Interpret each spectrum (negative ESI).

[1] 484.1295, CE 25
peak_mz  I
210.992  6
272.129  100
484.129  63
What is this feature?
Candidate ion formulas, none certain: C21H26NO10S- (100% of fragment height). The first would be C21H27NO10S as [M-H]-. Assuming C21H26NO10S-: peaks explained: 272.129 C16H18NO3-, 210.992 C5H7O7S-. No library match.

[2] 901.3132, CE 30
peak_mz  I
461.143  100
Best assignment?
Tentative composition C42H54NaO20-. This ion alone may not settle the call. (p = 0.82).

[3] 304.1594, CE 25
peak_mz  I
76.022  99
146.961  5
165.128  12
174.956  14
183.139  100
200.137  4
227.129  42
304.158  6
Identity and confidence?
Candidate ion formulas, none certain: C14H26NO4S- (71% of fragment height). The first would be C14H27NO4S as [M-H]-. Assuming C14H26NO4S-: peaks explained: 227.129 C12H19O4-, 183.139 C11H19O2-, 165.128 C11H17O-, 76.022 C2H6NS-. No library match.

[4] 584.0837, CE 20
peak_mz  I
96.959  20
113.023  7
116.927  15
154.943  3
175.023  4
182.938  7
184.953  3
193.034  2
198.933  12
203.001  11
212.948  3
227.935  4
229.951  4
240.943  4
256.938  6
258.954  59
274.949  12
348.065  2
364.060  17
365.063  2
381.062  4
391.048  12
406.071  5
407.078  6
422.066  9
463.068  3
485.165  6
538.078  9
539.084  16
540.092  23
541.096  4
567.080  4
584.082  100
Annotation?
Mass differences fit CO2 to 540.092, CH2O2 to 538.078. No formula scored well. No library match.

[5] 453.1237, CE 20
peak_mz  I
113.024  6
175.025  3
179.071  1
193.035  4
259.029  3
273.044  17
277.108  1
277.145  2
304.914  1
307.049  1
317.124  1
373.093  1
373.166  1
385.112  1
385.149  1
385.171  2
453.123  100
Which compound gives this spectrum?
Candidate ion formulas, none certain: C21H25O9S- (89% of fragment height). The first would be C21H26O9S as [M-H]-. Assuming C21H25O9S-: main product ions: 373.166 C21H25O6-, 317.124 C14H21O8-, 307.049 C11H15O8S-, 277.145 C16H21O4-, 277.108 C15H17O5-, 273.044 C11H13O6S-, 259.029 C10H11O6S-, 193.035 C6H9O7-, 179.071 C10H11O3-, 175.025 C6H7O6-, 113.024 C5H5O3-. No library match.

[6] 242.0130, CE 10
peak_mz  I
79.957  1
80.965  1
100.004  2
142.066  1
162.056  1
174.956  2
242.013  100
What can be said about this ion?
Ion C9H8NO5S-, likely [M-H]- of C9H9NO5S; structure open. (p = 0.72).
Peak formulas, by exact mass: m/z 242.013 precursor; m/z 162.056 C9H8NO2- (loss of SO3); m/z 100.004 C3H2NO3- (loss of C6H6O2S); m/z 80.965 HO3S- (loss of C9H7NO2)
Ranked candidates for C9H9NO5S [M-H]-: (6-methoxy-1H-indol-5-yl) hydrogen sulfate, COc1cc2[nH]ccc2cc1OS(=O)(=O)O (0.09); Cn1ccc2cc(OS(=O)(=O)O)c(O)cc21 (in silico) (0.04); O=S(=O)(O)Oc1cc2c(cc1O)C=NCC2 (in silico) (0.03); something else (0.84)

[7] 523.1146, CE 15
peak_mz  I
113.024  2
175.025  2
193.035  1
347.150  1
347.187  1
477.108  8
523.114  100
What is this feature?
Mass differences fit CH2O2 to 477.108. Low-mass fragments fit 113.024 C5H5O3-. No formula scored well. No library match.

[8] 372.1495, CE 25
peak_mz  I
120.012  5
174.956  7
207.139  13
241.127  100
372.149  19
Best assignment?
Candidate ion formulas, none certain: C17H26NO6S- (86% of fragment height). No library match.

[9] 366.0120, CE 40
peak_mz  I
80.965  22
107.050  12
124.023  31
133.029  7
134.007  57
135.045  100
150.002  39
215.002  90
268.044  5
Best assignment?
Candidate ion formulas, none certain: C15H12NO6S2- (98% of fragment height). The first would be C15H13NO6S2 as [M-H]-. Assuming C15H12NO6S2-: peaks explained: 268.044 C15H10NO2S-, 215.002 C8H7O5S-, 150.002 C7H4NOS-, 135.045 C8H7O2-, 134.007 C7H4NS-, 133.029 C8H5O2-, 124.023 C6H6NS-, 107.050 C7H7O-, 80.965 HO3S-. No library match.

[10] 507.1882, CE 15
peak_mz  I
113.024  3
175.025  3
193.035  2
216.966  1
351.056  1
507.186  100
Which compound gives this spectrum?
Ion C25H31O11-, likely [M-H]- of C25H32O11; structure open. (p = 0.78).
Peak formulas, by exact mass: m/z 507.186 precursor; m/z 193.035 C6H9O7-; m/z 175.025 C6H7O6-; m/z 113.024 C5H5O3-

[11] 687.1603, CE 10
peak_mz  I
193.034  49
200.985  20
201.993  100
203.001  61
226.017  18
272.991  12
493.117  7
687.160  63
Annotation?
Candidate ion formulas, none certain: C29H35O17S- (100% of fragment height). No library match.

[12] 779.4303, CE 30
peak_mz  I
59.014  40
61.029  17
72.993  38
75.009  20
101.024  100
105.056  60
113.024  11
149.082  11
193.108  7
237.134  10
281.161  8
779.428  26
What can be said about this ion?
Low-mass fragments fit 113.024 C5H5O3-, 105.056 C4H9O3-, 101.024 C4H5O3-, 75.009 C2H3O3-, 72.993 C2HO3-, 61.029 C2H5O2-, 59.014 C2H3O2-. No formula scored well. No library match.

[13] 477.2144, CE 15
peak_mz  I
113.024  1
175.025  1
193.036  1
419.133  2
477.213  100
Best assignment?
Ion C25H33O9-, likely [M-H]- of C25H34O9; structure open. (p = 0.79).
Peak formulas, by exact mass: m/z 477.213 precursor; m/z 419.133 C21H23O9- (loss of C4H10); m/z 193.036 C6H9O7-; m/z 175.025 C6H7O6-; m/z 113.024 C5H5O3-
Ranked candidates for C25H34O9 [M-H]-: 4-methoxy-17beta-estradiol 3-O-(beta-glucuronate), COc1c(OC2OC(C(=O)O)C(O)C(O)C2O)ccc2c1CCC1C2CCC2(C)C(O)CCC12 (0.26); 2-methoxy-17beta-estradiol 3-O-(beta-glucuronate), COc1cc2c(cc1OC1OC(C(=O)O)C(O)C(O)C1O)CCC1C2CCC2(C)C(O)CCC12 (0.24); CC12CCC3c4c(cc(O)cc4COC(=O)C4OC(O)C(O)C(O)C4O)CCC3C1CCC2O (0.09); something else (0.41)

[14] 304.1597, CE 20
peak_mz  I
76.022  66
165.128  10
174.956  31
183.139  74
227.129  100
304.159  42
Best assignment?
Candidate ion formulas, none certain: C14H26NO4S- (69% of fragment height). The first would be C14H27NO4S as [M-H]-. Assuming C14H26NO4S-: main product ions: 227.129 C12H19O4-, 183.139 C11H19O2-, 165.128 C11H17O-, 76.022 C2H6NS-. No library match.

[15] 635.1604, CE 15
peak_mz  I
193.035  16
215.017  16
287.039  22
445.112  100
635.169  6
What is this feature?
Candidate ion formulas, none certain: C24H31N2O18- (96% of fragment height). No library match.

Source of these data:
Study organism: Homo sapiens
Study: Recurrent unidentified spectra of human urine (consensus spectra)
